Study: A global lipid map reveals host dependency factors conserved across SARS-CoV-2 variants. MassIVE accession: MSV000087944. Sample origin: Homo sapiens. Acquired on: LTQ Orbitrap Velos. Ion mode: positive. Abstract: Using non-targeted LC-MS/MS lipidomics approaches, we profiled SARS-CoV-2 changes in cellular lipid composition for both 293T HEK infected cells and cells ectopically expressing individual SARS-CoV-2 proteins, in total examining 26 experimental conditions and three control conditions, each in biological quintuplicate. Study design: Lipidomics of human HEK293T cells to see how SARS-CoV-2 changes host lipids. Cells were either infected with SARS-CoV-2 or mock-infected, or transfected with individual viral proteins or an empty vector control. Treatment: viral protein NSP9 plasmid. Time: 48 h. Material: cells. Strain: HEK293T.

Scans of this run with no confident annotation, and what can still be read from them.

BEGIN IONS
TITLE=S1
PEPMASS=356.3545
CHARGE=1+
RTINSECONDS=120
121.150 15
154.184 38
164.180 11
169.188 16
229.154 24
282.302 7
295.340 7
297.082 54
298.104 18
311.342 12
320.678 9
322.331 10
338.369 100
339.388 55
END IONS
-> Ion formula probably C22H46NO2+. This scan alone may not settle the call. Some main peaks are unassigned, so the spectrum may be mixed.

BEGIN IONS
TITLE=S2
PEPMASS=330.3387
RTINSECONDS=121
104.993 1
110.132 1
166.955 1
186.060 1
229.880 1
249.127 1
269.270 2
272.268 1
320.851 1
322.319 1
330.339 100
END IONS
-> Ion formula probably C20H44NO2+.

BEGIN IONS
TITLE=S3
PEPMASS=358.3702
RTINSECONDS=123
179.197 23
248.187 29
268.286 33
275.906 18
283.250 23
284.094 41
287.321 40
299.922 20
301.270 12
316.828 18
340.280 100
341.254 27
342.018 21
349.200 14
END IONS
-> Ion formula probably C22H48NO2+. This scan alone may not settle the call. Some main peaks are unassigned, so the spectrum may be mixed.

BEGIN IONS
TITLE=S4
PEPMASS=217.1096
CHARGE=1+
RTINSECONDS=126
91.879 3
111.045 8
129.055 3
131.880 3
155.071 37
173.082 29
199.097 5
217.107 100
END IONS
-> Small ions: 173.082 C8H13O4+, 155.071 C8H11O3+, 129.055 C6H9O3+.

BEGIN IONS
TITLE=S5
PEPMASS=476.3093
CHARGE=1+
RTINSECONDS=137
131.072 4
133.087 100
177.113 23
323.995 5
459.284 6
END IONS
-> Likely decaethylene glycol, OCCOCCOCCOCCOCCOCCOCCOCCOCCOCCO (C20H42O11, [M+NH4]+).
Ranked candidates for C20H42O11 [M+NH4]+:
decaethylene glycol, OCCOCCOCCOCCOCCOCCOCCOCCOCCOCCO: 0.84
none of these: 0.16
Peaks:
131.072: C6H11O3+
133.087: C6H13O3+
177.113: C8H17O4+
459.284: C20H43O11+ (loss of NH3)

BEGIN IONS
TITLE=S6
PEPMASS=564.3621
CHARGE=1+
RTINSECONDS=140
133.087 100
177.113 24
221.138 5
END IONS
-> Likely dodecaethylene glycol, OCCOCCOCCOCCOCCOCCOCCOCCOCCOCCOCCOCCO (C24H50O13, [M+NH4]+). This scan alone may not settle the call.
Ranked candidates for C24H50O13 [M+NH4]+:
dodecaethylene glycol, OCCOCCOCCOCCOCCOCCOCCOCCOCCOCCOCCOCCO: 0.72
OCCOCCOCCOCCOCCOCCCCOCCOCCOCCOCCOCCOO: 0.03
none of these: 0.25
Peaks:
133.087: C6H13O3+
177.113: C8H17O4+

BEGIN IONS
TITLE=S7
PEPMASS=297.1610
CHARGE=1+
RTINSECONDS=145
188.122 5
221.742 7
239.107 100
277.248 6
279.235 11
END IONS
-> Ion formula probably C18H21N2O2+.
Peaks:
239.107: C16H15O2+ (loss of C2H6N2)

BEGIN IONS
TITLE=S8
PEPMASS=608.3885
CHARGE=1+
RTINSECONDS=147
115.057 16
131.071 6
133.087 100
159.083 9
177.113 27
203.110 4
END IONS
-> Likely HO-PEG13-OH, OCCOCCOCCOCCOCCOCCOCCOCCOCCOCCOCCOCCOCCO (C26H54O14, [M+NH4]+). This scan alone may not settle the call.
Ranked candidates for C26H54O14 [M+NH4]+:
HO-PEG13-OH, OCCOCCOCCOCCOCCOCCOCCOCCOCCOCCOCCOCCOCCO: 0.73
none of these: 0.27
Peaks:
131.071: C6H11O3+
133.087: C6H13O3+
177.113: C8H17O4+

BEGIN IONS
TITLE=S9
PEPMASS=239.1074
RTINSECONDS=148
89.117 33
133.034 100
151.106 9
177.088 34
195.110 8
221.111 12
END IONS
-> Ion formula probably C16H15O2+. Possibly formed in the source. Some main peaks are unassigned, so the spectrum may be mixed.

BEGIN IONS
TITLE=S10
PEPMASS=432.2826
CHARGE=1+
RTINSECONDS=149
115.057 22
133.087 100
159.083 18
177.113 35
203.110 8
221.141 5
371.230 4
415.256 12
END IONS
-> Likely Nonaethylene glycol, OCCOCCOCCOCCOCCOCCOCCOCCOCCO (C18H38O10, [M+NH4]+).
Ranked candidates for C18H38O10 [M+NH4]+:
Nonaethylene glycol, OCCOCCOCCOCCOCCOCCOCCOCCOCCO: 0.89
none of these: 0.11
Peaks:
133.087: C6H13O3+
177.113: C8H17O4+
371.230: C16H35O9+ (loss of C2H7NO)
415.256: C18H39O10+ (loss of NH3)

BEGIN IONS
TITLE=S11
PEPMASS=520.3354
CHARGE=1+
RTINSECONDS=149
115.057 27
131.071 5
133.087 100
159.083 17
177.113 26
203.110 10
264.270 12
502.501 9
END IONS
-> Likely undecaethylene glycol, OCCOCCOCCOCCOCCOCCOCCOCCOCCOCCOCCO (C22H46O12, [M+NH4]+).
Ranked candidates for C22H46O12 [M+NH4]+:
undecaethylene glycol, OCCOCCOCCOCCOCCOCCOCCOCCOCCOCCOCCO: 0.80
none of these: 0.20
Peaks:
131.071: C6H11O3+
133.087: C6H13O3+
177.113: C8H17O4+
264.270: C18H34N+

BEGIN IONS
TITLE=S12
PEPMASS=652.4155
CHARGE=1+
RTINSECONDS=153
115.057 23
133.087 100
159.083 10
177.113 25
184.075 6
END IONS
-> Likely HO-PEG14-OH, OCCOCCOCCOCCOCCOCCOCCOCCOCCOCCOCCOCCOCCOCCO (C28H58O15, [M+NH4]+).
Ranked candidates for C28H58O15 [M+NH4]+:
HO-PEG14-OH, OCCOCCOCCOCCOCCOCCOCCOCCOCCOCCOCCOCCOCCOCCO: 0.79
none of these: 0.21
Peaks:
133.087: C6H13O3+
177.113: C8H17O4+

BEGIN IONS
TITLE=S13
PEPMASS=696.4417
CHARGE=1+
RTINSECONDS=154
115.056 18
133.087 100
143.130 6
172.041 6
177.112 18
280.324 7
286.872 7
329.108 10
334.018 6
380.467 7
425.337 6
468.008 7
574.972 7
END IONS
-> Likely HO-PEG15-OH, OCCOCCOCCOCCOCCOCCOCCOCCOCCOCCOCCOCCOCCOCCOCCO (C30H62O16, [M+NH4]+).
Ranked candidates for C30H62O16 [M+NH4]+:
HO-PEG15-OH, OCCOCCOCCOCCOCCOCCOCCOCCOCCOCCOCCOCCOCCOCCOCCO: 0.77
none of these: 0.23
Peaks:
133.087: C6H13O3+
177.112: C8H17O4+

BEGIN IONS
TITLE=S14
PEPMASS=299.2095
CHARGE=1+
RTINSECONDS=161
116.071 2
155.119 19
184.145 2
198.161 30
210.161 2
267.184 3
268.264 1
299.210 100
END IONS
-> Candidate ion formulas, none certain: C14H27N4O3+, score 0.69. Top candidate: [M+H]+ of C14H26N4O3. Under C14H27N4O3+: fragment formulas: 267.184 C13H23N4O2+, 210.161 C11H20N3O+, 198.161 C10H20N3O+, 184.145 C9H18N3O+, 155.119 C8H15N2O+, 116.071 C5H10NO2+. Losses from the precursor: CH4O to 267.184.

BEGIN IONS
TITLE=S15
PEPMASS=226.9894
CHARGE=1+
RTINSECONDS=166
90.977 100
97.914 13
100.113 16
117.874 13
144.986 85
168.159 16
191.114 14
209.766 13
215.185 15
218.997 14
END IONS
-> Likely inorganic or metal-containing ion.

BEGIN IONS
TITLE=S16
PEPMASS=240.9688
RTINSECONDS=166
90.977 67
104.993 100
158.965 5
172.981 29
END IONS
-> Likely salt cluster ion: C4H5O6Na4+.

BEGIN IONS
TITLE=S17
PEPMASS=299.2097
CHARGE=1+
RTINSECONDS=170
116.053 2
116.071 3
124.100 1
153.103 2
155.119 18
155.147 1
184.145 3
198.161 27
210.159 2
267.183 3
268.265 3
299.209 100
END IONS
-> Candidate ion formulas, none certain: C14H27N4O3+, score 0.12. Losses from the precursor: CH4O to 267.183. Small ions: 155.119 C8H15N2O+, 153.103 C8H13N2O+, 116.071 C5H10NO2+.

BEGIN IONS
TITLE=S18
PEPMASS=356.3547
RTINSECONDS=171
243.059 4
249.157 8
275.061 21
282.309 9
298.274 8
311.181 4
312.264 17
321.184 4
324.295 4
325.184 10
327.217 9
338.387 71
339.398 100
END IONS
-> Ion formula probably C22H46NO2+. This scan alone may not settle the call. Some main peaks are unassigned, so the spectrum may be mixed.

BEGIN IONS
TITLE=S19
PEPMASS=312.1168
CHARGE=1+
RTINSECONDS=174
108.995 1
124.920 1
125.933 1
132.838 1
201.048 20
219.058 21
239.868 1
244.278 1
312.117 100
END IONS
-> Candidate ion formulas, none certain: C19H19ClNO+, score 0.83; C18H19NO2P+, score 0.16. Top candidate: [M+H]+ of C19H18ClNO. Under C19H19ClNO+: assigned ions: 219.058 C13H12ClO+, 201.048 C13H10Cl+.

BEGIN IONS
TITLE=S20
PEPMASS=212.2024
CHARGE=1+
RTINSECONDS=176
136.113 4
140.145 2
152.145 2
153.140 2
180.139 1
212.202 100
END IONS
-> Ion formula probably C13H26NO+.

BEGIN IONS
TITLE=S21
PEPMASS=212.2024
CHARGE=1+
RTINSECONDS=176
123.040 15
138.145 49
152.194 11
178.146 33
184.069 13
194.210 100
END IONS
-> Ion formula probably C13H26NO+. This scan alone may not settle the call. Some main peaks are unassigned, so the spectrum may be mixed.

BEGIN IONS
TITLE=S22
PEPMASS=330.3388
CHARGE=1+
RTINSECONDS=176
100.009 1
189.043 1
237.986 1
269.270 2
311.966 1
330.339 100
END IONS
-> Ion formula probably C20H44NO2+. This scan alone may not settle the call.

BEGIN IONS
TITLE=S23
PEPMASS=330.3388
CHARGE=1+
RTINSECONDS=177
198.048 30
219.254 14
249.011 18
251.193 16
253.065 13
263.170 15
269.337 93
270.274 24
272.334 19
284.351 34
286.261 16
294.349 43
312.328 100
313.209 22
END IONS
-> Ion formula probably C20H44NO2+. This scan alone may not settle the call. Some main peaks are unassigned, so the spectrum may be mixed.

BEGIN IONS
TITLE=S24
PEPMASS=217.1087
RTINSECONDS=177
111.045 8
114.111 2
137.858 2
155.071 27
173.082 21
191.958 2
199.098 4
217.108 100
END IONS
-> Tentatively Lactone G (AA-DEG), O=C1CCCCC(=O)OCCOCCO1 (C10H16O5, [M+H]+). This scan alone may not settle the call.
Ranked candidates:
Lactone G (AA-DEG), O=C1CCCCC(=O)OCCOCCO1 as [M+H]+: 0.52
bis(2-hydroxyethyl) hexanedioate, O=C(CCCCC(=O)OCCO)OCCO as [M+H-H2O]+: 0.05
6-[2-(2-hydroxyethoxy)ethoxy]-6-oxohexanoic acid, O=C(O)CCCCC(=O)OCCOCCO as [M+H-H2O]+: 0.04
none of these: 0.39
Peaks:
111.045: C6H7O2+ (loss of C4H10O3)
155.071: C8H11O3+ (loss of C2H6O2)
173.082: C8H13O4+ (loss of C2H4O)
199.098: C10H15O4+ (loss of H2O)
217.108: precursor

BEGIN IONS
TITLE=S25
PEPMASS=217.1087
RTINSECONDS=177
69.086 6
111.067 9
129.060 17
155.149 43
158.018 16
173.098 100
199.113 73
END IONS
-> Ion formula probably C10H17O5+. This scan alone may not settle the call. Some main peaks are unassigned, so the spectrum may be mixed.

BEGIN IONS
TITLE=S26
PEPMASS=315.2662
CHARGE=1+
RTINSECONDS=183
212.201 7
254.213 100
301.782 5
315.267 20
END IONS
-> Candidate ion formulas, none certain: C17H35N2O3+, score 0.21.

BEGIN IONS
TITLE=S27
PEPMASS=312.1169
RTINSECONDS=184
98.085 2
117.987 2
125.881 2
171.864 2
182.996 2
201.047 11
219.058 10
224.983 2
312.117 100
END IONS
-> Candidate ion formulas, none certain: C18H19NO2P+, score 0.39.

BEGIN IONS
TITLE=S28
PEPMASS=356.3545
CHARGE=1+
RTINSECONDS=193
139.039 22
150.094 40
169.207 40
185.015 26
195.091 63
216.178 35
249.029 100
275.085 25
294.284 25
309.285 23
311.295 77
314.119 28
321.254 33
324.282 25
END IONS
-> Ion formula probably C22H46NO2+. Some main peaks are unassigned, so the spectrum may be mixed.

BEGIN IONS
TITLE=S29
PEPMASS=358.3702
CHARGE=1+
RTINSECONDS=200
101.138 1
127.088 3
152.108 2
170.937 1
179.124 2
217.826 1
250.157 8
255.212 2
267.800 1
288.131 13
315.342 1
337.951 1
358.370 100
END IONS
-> Ion formula probably C22H48NO2+. This scan alone may not settle the call.
